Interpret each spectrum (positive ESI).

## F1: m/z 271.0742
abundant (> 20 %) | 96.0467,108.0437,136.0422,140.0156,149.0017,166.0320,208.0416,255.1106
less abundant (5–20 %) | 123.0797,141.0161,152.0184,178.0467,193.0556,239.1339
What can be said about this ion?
Ion C11H15N2O4S+, likely [M+H]+ of C11H14N2O4S; structure open. Observed at 95 s.
Peaks:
  208.0416: C10H10NO2S+
  193.0556: C10H11NOS+•
  166.0320: C8H8NOS+
  149.0017: C3H5N2O3S+
  140.0156: C6H6NOS+
  136.0422: C4H10NO2S+
  123.0797: C8H11O+
  108.0437: C6H6NO+
Possible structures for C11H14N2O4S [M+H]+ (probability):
  3-(Cystein-S-yl)paracetamol, CC(=O)Nc1ccc(O)c(SCC(N)C(=O)O)c1 (0.30)
  CC(=O)Nc1ccc(O)cc1SCC(N)C(=O)O (0.07)
  CC(=O)Nc1ccc(SCC(N)C(=O)O)cc1O (in silico) (0.06)
  none of these (0.57)

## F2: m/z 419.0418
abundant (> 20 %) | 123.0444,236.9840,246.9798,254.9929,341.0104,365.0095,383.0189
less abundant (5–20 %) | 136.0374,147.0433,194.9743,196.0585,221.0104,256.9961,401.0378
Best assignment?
Losses from the precursor: 2 H2O to 383.0189, 3 H2O to 365.0095. Small ions: 123.0444 C7H7O2+. No confident formula. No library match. Observed at 102 s.

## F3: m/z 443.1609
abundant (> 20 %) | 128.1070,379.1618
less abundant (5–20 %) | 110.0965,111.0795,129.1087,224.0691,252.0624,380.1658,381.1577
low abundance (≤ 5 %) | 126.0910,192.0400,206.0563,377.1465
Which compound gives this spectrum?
Small ions: 128.1070 C7H14NO+, 110.0965 C7H12N+. No confident formula. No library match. Observed at 107 s.

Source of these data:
Organisms in the study include: Homo sapiens, Rattus norvegicus
MS platform: maXis
Preparation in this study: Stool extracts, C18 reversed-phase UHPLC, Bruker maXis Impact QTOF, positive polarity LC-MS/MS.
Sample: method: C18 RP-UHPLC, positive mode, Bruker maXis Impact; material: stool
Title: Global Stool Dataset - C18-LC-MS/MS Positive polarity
